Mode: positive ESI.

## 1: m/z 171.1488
very strong (> 60 %) at m/z 171.149 [precursor]; 89.071 [C3H9N2O+ loss of C6H10].
strong (25–60 %) at m/z 72.044 [C3H6NO+ loss of C6H13N].
medium (5–25 %) at m/z 83.085 [C6H11+ loss of C3H8N2O]; 100.112 [C6H14N+ loss of C3H5NO].
weak (≤ 5 %) at m/z 55.054.
Call: Likely formula C9H18N2O ([M+H]+, ion C9H19N2O+). Confidence 0.90. tR 654 s.
Ranked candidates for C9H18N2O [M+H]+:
- 3-Cyclohexyl-1,1-dimethylurea, CN(C)C(=O)NC1CCCCC1 (28%)
- something else (72%)

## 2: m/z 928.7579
very strong (> 60 %) at m/z 95.085 [C7H11+]; 81.070 [C6H9+]; 67.054 [C5H7+].
strong (25–60 %) at m/z 613.480 [C37H66NaO5+]; 93.070 [C7H9+]; 109.101 [C8H13+]; 107.085 [C8H11+]; 135.117 [C10H15+]; 121.101 [C9H13+]; 615.497.
Call: Best ion formula, uncertain: C55H103NNaO8+. Another ion of the same compound would help confirm this. Confidence 0.89. tR 660 s.

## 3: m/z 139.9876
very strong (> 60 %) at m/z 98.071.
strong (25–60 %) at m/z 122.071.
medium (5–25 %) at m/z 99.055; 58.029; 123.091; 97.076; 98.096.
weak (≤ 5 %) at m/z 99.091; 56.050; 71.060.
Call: Unassigned. tR 636 s.

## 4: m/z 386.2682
very strong (> 60 %) at m/z 214.107; 386.268 [precursor].
strong (25–60 %) at m/z 368.258 [C24H34NO2+ loss of H2O]; 170.117 [C9H16NO2+]; 173.132 [C13H17+]; 196.133 [C11H18NO2+ loss of C13H18O].
medium (5–25 %) at m/z 191.179 [C14H23+ loss of C10H13NO3]; 175.148 [C13H19+]; 196.096 [C10H14NO3+ loss of C14H22]; 369.261.
Call: Likely formula C24H35NO3 ([M+H]+, ion C24H36NO3+). Confidence 0.92. tR 654 s.

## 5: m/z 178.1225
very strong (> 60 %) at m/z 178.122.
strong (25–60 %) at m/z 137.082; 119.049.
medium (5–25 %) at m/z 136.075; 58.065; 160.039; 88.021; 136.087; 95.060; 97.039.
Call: Likely formula C11H16NO ([M]+, ion C11H16NO+). tR 650 s.

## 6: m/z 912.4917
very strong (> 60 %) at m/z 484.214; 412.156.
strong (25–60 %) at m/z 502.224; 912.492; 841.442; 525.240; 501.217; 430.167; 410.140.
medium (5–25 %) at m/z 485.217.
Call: No confident match or formula. tR 658 s.

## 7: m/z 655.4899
very strong (> 60 %) at m/z 655.489 [precursor].
strong (25–60 %) at m/z 317.208 [C18H30NaO3+].
medium (5–25 %) at m/z 339.289 [C21H39O3+]; 264.123; 265.126; 373.235 [C21H34NaO4+]; 282.133; 95.085 [C7H11+]; 81.070 [C6H9+]; 69.070 [C5H9+].
Call: Best ion formula, uncertain: C39H68NaO6+. tR 626 s.

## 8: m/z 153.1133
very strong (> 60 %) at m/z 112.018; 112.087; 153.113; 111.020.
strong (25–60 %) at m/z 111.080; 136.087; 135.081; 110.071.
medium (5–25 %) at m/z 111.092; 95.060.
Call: Ion formula C7H13N4+; adduct and structure open. tR 630 s.

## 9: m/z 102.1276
very strong (> 60 %) at m/z 102.128 [precursor].
medium (5–25 %) at m/z 59.061; 74.096 [C4H12N+ loss of C2H4]; 57.070 [C4H9+ loss of C2H7N]; 58.065 [C3H8N+ loss of C3H8]; 56.050.
weak (≤ 5 %) at m/z 84.081; 72.081 [C4H10N+ loss of C2H6]; 60.064; 85.028.
Call: Ion formula C6H16N+; adduct and structure open. Likely class: Organonitrogen compounds. Confidence 1.00. tR 641 s.

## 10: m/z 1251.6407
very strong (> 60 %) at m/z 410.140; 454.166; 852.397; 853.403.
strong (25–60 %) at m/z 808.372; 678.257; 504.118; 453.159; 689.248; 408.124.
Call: No annotation. tR 642 s.

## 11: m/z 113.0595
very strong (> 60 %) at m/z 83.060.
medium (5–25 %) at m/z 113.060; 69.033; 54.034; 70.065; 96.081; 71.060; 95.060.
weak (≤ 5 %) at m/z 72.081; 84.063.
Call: By mass alone: 83.060 C4H7N2+, 71.060 C3H7N2+, 69.033 C4H5O+, 54.034 C3H4N+. tR 636 s.

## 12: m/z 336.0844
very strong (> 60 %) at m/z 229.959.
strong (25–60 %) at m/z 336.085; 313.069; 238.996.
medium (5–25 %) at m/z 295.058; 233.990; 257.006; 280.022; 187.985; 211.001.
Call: Mass differences fit C4H8 to 280.022. tR 644 s.

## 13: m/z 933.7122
very strong (> 60 %) at m/z 933.713 [precursor].
medium (5–25 %) at m/z 95.085 [C7H11+]; 81.070 [C6H9+]; 637.478 [C39H66NaO5+]; 67.054 [C5H7+]; 653.473 [C39H66NaO6+]; 615.496; 109.101 [C8H13+]; 69.070 [C5H9+]; 603.532.
Call: Best ion formula, uncertain: C57H98NaO8+. tR 659 s.

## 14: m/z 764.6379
very strong (> 60 %) at m/z 109.101 [C8H13+]; 467.372 [C28H51O5+]; 491.372 [C30H51O5+]; 67.054 [C5H7+].
strong (25–60 %) at m/z 95.085 [C7H11+]; 81.070 [C6H9+]; 575.502 [C37H67O4+ loss of C9H19NO3]; 173.117 [C9H17O3+].
medium (5–25 %) at m/z 57.070 [C4H9+]; 71.085 [C5H11+].
Call: Best ion formula, uncertain: C46H86NO7+. tR 648 s.

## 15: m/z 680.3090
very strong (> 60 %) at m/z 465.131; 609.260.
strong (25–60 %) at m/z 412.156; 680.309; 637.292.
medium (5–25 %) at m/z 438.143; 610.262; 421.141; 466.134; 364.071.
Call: Ranked ion formulas (unconfirmed): C34H50NO11S+ (91% of fragment height). tR 625 s.

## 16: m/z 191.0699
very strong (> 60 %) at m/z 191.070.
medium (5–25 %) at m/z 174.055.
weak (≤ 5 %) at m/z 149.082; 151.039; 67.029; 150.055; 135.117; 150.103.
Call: Ion formula C11H11O3+; adduct and structure open. Another ion of the same compound would help confirm this. tR 641 s.

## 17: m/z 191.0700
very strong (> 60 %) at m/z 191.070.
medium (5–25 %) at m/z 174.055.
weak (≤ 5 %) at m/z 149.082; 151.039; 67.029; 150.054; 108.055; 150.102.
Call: Best ion formula, uncertain: C11H11O3+. Another ion of the same compound would help confirm this. tR 630 s.

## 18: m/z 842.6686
very strong (> 60 %) at m/z 662.606 [C42H80NO4+ loss of C6H12O6]; 60.045 [C2H6NO+]; 262.252 [C18H32N+].
strong (25–60 %) at m/z 280.263 [C18H34NO+]; 680.617 [C42H82NO5+ loss of C6H10O5]; 95.085 [C7H11+]; 81.070 [C6H9+]; 663.611.
medium (5–25 %) at m/z 109.101 [C8H13+]; 298.273 [C18H36NO2+].
Call: A weak lead: HexCer 42:2;O4, C48H91NO10, [M+H]+. Confidence 0.69. tR 660 s.

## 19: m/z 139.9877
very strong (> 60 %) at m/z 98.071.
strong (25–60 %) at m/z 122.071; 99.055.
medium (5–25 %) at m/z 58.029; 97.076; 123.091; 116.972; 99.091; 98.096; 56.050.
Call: No annotation. tR 648 s.

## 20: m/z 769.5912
very strong (> 60 %) at m/z 769.592 [precursor].
medium (5–25 %) at m/z 195.099 [C9H16NaO3+]; 109.101 [C8H13+]; 489.352; 67.054 [C5H7+]; 95.085 [C7H11+]; 81.070 [C6H9+]; 513.351; 57.070 [C4H9+]; 83.085 [C6H11+].
Call: Best ion formula, uncertain: C46H82NaO7+. tR 651 s.

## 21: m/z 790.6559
very strong (> 60 %) at m/z 109.101 [C8H13+]; 491.372 [C30H51O5+]; 493.388 [C30H53O5+]; 67.054 [C5H7+].
strong (25–60 %) at m/z 95.085 [C7H11+]; 81.070 [C6H9+]; 601.518 [C39H69O4+ loss of C9H19NO3]; 173.117 [C9H17O3+].
medium (5–25 %) at m/z 83.085 [C6H11+]; 121.101 [C9H13+].
Call: Likely formula C48H84O7 ([M+NH4]+, ion C48H88NO7+). Likely class: Glycerolipids. Confidence 0.96. tR 652 s.

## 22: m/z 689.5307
very strong (> 60 %) at m/z 689.531 [precursor].
strong (25–60 %) at m/z 351.250 [C19H36NaO4+].
medium (5–25 %) at m/z 407.275 [C22H40NaO5+]; 69.953.
weak (≤ 5 %) at m/z 81.070 [C6H9+]; 353.268 [C21H37O4+]; 67.054 [C5H7+]; 95.085 [C7H11+]; 339.289 [C21H39O3+]; 83.085 [C6H11+].
Call: Likely formula C40H74O7 ([M+Na]+, ion C40H74NaO7+). A better scan would help confirm this. Confidence 0.72. tR 627 s.

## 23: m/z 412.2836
very strong (> 60 %) at m/z 214.107; 182.117 [C10H16NO2+].
strong (25–60 %) at m/z 412.283 [precursor].
medium (5–25 %) at m/z 394.273 [C26H36NO2+ loss of H2O]; 170.117 [C9H16NO2+]; 213.163 [C16H21+ loss of C10H17NO3]; 196.096 [C10H14NO3+]; 225.164 [C17H21+ loss of C9H17NO3]; 231.174 [C16H23O+ loss of C10H15NO2]; 143.085 [C11H11+].
Call: Ion formula C26H38NO3+; adduct and structure open. Likely class: Prenol lipids. Confidence 0.99. tR 640 s.

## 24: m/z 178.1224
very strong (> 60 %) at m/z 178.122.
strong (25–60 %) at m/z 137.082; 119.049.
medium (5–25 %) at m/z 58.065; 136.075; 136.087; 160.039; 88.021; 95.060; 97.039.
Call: Ion formula C11H16NO+; adduct and structure open. tR 636 s.

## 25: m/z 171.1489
very strong (> 60 %) at m/z 171.149 [precursor]; 89.071 [C3H9N2O+ loss of C6H10].
strong (25–60 %) at m/z 72.044 [C3H6NO+ loss of C6H13N].
medium (5–25 %) at m/z 83.085 [C6H11+ loss of C3H8N2O]; 100.112 [C6H14N+ loss of C3H5NO].
weak (≤ 5 %) at m/z 55.054 [C4H7+ loss of C5H12N2O]; 130.050; 153.091; 111.091; 57.070.
Call: Likely formula C9H18N2O ([M+H]+, ion C9H19N2O+). Confidence 0.89. tR 632 s.
Ranked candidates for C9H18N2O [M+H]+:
- 3-Cyclohexyl-1,1-dimethylurea, CN(C)C(=O)NC1CCCCC1 (28%)
- something else (72%)

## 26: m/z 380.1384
very strong (> 60 %) at m/z 132.081 [C9H10N+]; 380.138 [precursor].
strong (25–60 %) at m/z 91.054 [C7H7+ benzyl/tropylium].
medium (5–25 %) at m/z 323.117 [C22H15N2O+ loss of C2H3NO]; 133.084.
weak (≤ 5 %) at m/z 92.057.
Call: [M+H]+ of C24H17N3O2, probably Benzomalvin B, CN1C(=O)c2ccccc2-n2c(nc3ccccc3c2=O)C1=Cc1ccccc1. Likely class: Pyrimidodiazepines. Confidence 0.73. tR 632 s.
Ranked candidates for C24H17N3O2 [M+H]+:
- Benzomalvin B, CN1C(=O)c2ccccc2-n2c(nc3ccccc3c2=O)C1=Cc1ccccc1 (73%)
- something else (27%)

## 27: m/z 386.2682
very strong (> 60 %) at m/z 214.107.
strong (25–60 %) at m/z 386.268 [precursor]; 170.117 [C9H16NO2+]; 368.258 [C24H34NO2+ loss of H2O]; 173.132 [C13H17+].
medium (5–25 %) at m/z 196.133 [C11H18NO2+ loss of C13H18O]; 191.179 [C14H23+ loss of C10H13NO3]; 175.148 [C13H19+]; 196.097 [C10H14NO3+ loss of C14H22]; 199.148 [C15H19+ loss of C9H17NO3].
Call: Likely formula C24H35NO3 ([M+H]+, ion C24H36NO3+). Confidence 0.92. tR 632 s.

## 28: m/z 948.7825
very strong (> 60 %) at m/z 81.070 [C6H9+]; 95.085 [C7H11+]; 109.101 [C8H13+]; 67.054 [C5H7+].
strong (25–60 %) at m/z 93.070 [C7H9+]; 69.070 [C5H9+]; 135.117 [C10H15+]; 83.085 [C6H11+]; 121.101 [C9H13+]; 97.101 [C7H13+].
Call: Best ion formula, uncertain: C57H106NO9+. tR 638 s.

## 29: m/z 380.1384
very strong (> 60 %) at m/z 132.081 [C9H10N+]; 380.138 [precursor].
strong (25–60 %) at m/z 91.054 [C7H7+ benzyl/tropylium].
medium (5–25 %) at m/z 323.117 [C22H15N2O+ loss of C2H3NO]; 133.084.
Call: [M+H]+ of C24H17N3O2, probably Benzomalvin B, CN1C(=O)c2ccccc2-n2c(nc3ccccc3c2=O)C1=Cc1ccccc1. Likely class: Pyrimidodiazepines. Confidence 0.73. tR 643 s.
Ranked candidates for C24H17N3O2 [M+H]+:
- Benzomalvin B, CN1C(=O)c2ccccc2-n2c(nc3ccccc3c2=O)C1=Cc1ccccc1 (73%)
- something else (27%)

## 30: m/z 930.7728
very strong (> 60 %) at m/z 81.070 [C6H9+]; 95.085 [C7H11+]; 67.054 [C5H7+].
strong (25–60 %) at m/z 109.101 [C8H13+]; 93.070 [C7H9+]; 601.518 [C39H69O4+]; 121.101 [C9H13+]; 83.085 [C6H11+]; 69.070 [C5H9+]; 107.085 [C8H11+].
Call: Likely formula C57H100O8 ([M+NH4]+, ion C57H104NO8+). Confidence 0.87. tR 639 s.

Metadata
Organism or sample type: Alternaria
Acquired on: Q Exactive
Sample: material: fungal culture extract; method: C18 reverse phase, positive ESI, Q Exactive; extract: ethyl acetate; time: 3 weeks
Title: Chemical and Genetic Fungal Diversity
Accession: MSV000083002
